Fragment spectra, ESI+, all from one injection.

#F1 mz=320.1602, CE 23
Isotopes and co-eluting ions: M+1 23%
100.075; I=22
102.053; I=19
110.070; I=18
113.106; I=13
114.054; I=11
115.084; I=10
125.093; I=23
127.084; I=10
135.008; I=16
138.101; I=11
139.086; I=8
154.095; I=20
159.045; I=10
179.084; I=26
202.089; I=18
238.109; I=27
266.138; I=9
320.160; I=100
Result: Low-mass fragments fit 139.086 C7H11N2O+, 138.101 C7H12N3+, 114.054 C5H8NO2+, 113.106 C6H13N2+, 110.070 C5H8N3+. No formula scored well. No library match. Retention 11.5 min.

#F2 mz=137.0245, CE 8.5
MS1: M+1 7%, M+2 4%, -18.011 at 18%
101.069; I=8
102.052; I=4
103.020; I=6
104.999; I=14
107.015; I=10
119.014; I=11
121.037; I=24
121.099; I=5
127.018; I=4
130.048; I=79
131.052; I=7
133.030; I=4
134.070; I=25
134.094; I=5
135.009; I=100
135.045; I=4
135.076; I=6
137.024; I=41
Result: Precursor loses H2O to 119.014, CH4O to 104.999. No formula scored well. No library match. Retention 11.7 min.

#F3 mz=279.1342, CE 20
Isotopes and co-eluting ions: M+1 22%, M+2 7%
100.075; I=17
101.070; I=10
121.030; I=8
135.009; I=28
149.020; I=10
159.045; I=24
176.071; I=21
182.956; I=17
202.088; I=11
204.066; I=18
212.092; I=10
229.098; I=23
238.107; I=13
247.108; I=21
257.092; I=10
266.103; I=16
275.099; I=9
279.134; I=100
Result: Precursor loses CH4O to 247.108. Low-mass fragments fit 101.070 C4H9N2O+. No formula scored well. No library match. Retention 11.1 min.

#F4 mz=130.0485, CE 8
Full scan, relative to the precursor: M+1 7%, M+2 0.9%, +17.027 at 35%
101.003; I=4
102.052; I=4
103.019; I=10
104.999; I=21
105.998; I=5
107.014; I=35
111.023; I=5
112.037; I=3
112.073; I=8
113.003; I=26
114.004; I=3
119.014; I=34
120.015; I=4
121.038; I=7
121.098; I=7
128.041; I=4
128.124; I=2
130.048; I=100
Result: Best ion formula, uncertain: C5H8NO3+. This scan alone may not settle the call. Retention 11.0 min.

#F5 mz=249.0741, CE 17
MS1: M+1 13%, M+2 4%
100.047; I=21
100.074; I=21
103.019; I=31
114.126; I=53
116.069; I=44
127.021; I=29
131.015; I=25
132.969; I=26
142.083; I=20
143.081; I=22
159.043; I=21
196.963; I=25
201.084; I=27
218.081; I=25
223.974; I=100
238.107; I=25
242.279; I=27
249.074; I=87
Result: Low-mass fragments fit 116.069 C5H10NO2+. No formula scored well. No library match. Retention 11.6 min.

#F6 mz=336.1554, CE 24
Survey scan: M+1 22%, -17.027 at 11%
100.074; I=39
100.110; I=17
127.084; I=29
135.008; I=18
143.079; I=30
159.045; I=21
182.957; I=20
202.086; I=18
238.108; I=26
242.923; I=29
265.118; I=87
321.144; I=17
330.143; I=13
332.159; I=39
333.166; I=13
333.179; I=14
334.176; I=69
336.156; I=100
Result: Low-mass fragments fit 143.079 C6H11N2O2+, 100.110 C6H14N+. No formula scored well. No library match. Retention 11.3 min.

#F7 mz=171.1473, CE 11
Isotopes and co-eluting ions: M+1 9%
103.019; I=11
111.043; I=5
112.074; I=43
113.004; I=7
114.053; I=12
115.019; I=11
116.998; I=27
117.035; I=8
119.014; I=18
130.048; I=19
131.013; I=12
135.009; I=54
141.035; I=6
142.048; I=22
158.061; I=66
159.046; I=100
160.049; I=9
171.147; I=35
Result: Precursor loses C3H9N to 112.074. No formula scored well. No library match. Retention 11.6 min.

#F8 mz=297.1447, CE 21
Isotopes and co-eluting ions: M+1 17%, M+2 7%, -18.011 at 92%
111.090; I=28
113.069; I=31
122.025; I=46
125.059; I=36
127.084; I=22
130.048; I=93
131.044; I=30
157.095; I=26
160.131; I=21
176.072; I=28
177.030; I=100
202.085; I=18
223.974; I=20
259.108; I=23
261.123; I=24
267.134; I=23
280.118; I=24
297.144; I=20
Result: Precursor loses NH3 to 280.118, CH2O to 267.134, 2 H2O to 261.123. Low-mass fragments fit 130.048 C5H8NO3+, 125.059 C7H9O2+, 111.090 C6H11N2+. No formula scored well. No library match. Retention 11.0 min.

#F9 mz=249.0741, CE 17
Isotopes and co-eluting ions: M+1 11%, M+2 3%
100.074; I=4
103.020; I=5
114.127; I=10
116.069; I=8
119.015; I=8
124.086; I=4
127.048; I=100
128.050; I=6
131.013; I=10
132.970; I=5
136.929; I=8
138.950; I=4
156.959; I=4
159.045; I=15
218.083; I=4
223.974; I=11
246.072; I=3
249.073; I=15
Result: Low-mass fragments fit 127.048 C5H7N2O2+, 116.069 C5H10NO2+. No formula scored well. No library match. Retention 10.9 min.

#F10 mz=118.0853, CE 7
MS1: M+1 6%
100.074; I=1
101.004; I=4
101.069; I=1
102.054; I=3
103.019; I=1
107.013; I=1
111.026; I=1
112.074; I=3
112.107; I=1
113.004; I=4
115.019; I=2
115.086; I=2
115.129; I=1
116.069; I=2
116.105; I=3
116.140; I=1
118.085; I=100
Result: The ion is C5H12NO2+. Retention 11.4 min.

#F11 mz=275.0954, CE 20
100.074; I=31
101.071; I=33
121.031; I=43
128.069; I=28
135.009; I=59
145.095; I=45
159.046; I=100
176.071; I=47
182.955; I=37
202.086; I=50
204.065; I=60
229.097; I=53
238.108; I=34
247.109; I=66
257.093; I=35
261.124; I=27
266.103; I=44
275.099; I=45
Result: No formula scored well. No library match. Retention 11.2 min.

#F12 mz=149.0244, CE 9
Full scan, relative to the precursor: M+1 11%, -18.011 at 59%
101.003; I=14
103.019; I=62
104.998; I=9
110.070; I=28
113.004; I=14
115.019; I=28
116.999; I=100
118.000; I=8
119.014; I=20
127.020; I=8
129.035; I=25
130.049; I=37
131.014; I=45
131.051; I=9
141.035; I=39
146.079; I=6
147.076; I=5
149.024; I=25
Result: Precursor loses H2O to 131.014, CH2O to 119.014, CH4O to 116.999, CH2O2 to 103.019. No formula scored well. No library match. Retention 11.0 min.

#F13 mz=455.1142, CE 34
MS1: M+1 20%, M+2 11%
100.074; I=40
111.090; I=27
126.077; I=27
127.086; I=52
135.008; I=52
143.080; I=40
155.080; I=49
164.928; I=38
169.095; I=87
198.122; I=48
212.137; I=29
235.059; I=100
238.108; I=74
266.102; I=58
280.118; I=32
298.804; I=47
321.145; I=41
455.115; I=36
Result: Low-mass fragments fit 143.080 C6H11N2O2+, 127.086 C6H11N2O+, 111.090 C6H11N2+. Tentative formulas, best first: C25H19N4O3S+ (86% of fragment height). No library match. Retention 11.2 min.

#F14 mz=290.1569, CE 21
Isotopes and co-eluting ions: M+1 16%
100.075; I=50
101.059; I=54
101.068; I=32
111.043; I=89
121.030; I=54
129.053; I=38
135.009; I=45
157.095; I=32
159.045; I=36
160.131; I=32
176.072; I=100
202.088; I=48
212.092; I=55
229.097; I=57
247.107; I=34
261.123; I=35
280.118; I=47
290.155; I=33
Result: No formula scored well. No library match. Retention 11.5 min.

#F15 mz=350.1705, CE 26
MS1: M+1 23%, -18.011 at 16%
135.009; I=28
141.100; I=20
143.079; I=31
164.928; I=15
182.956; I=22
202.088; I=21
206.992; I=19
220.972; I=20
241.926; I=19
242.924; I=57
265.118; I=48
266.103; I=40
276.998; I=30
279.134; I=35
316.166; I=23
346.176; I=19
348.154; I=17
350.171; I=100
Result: No formula scored well. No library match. Retention 11.0 min.

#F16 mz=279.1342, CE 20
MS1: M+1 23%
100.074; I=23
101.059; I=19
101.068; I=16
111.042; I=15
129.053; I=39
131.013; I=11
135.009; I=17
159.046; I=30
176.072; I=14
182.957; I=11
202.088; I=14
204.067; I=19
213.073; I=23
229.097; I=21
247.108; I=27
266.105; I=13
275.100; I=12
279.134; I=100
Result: Precursor loses CH4O to 247.108. No formula scored well. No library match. Retention 11.7 min.

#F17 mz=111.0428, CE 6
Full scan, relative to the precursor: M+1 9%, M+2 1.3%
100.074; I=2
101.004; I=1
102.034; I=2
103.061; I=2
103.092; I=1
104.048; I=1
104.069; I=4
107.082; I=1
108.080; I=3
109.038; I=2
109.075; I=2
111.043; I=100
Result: No formula scored well. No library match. Retention 11.4 min.

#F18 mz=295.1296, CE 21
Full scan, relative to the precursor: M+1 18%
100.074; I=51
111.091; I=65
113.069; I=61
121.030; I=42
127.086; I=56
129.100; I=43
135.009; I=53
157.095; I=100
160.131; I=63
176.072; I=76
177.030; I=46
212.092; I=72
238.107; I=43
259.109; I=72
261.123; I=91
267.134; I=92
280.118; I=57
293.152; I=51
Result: Precursor loses CO to 267.134, 2 H2O to 259.109. Low-mass fragments fit 127.086 C6H11N2O+, 113.069 C5H9N2O+, 111.091 C6H11N2+. No formula scored well. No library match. Retention 11.3 min.

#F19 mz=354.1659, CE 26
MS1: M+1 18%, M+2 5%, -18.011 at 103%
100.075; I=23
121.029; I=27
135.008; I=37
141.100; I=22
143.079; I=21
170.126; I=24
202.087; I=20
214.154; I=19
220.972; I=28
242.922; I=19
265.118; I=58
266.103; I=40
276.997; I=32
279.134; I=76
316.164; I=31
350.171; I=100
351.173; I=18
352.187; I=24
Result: Precursor loses C2H5NO2 to 279.134. Low-mass fragments fit 143.079 C6H11N2O2+. No formula scored well. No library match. Retention 11.3 min.

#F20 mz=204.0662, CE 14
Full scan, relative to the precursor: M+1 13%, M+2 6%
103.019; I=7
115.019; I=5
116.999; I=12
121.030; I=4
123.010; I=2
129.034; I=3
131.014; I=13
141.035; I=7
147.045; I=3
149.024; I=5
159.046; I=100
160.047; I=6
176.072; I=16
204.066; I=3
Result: Precursor loses CO to 176.072, CH3NO to 159.046. No formula scored well. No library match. Retention 11.0 min.

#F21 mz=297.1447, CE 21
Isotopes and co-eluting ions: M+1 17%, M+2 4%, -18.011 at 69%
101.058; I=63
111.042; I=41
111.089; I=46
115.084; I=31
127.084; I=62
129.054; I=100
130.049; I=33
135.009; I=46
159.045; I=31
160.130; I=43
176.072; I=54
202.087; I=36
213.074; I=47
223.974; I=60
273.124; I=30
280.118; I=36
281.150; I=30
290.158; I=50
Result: Precursor loses NH3 to 280.118. Low-mass fragments fit 130.049 C5H8NO3+. No formula scored well. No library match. Retention 11.6 min.

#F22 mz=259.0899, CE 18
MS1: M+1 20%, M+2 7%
103.020; I=4
109.039; I=3
114.126; I=3
116.069; I=8 (C5H10NO2+ (C5H5NO4 lost))
121.030; I=7
127.048; I=100 (C5H7N2O2+ (C5H8O4 lost))
127.083; I=3
128.053; I=5
129.052; I=3
131.016; I=3
135.009; I=5
142.947; I=3
143.080; I=3
156.961; I=6
158.059; I=3
159.044; I=6
218.083; I=5
223.973; I=3
Result: C10H15N2O6+; most likely C10H14N2O6 as [M+H]+. No structure assigned. This scan alone may not settle the call. Retention 11.0 min.

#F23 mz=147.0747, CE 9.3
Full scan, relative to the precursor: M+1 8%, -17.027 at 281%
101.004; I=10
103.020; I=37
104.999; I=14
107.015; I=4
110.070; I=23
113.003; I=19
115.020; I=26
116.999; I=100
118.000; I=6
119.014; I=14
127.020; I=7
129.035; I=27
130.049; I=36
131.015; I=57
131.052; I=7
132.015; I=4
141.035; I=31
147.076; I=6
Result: Best ion formula, uncertain: C5H11N2O3+. Another ion of the same compound would help confirm this. Much of the strong signal is not assigned to this ion. Retention 11.1 min.

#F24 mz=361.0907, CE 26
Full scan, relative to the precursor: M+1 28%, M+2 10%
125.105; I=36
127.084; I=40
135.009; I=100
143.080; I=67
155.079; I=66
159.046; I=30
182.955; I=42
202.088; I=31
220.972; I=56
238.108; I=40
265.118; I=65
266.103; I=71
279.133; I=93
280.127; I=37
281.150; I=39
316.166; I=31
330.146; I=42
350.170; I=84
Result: Likely iron adduct ion: FeC14H25O7+. Retention 11.2 min.

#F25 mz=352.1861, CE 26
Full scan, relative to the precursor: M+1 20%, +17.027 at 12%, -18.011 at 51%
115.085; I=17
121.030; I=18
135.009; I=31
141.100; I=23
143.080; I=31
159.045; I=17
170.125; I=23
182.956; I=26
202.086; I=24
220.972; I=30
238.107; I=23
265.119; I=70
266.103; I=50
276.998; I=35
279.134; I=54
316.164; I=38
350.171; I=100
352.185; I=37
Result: Precursor loses 2 H2O to 316.164. Low-mass fragments fit 143.080 C6H11N2O2+, 115.085 C5H11N2O+. No formula scored well. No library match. Retention 11.3 min.

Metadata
Organism: Homo sapiens
MS platform: Agilent 6550 QTOF
Material: follicular fluid
Method: HILIC positive mode
Sample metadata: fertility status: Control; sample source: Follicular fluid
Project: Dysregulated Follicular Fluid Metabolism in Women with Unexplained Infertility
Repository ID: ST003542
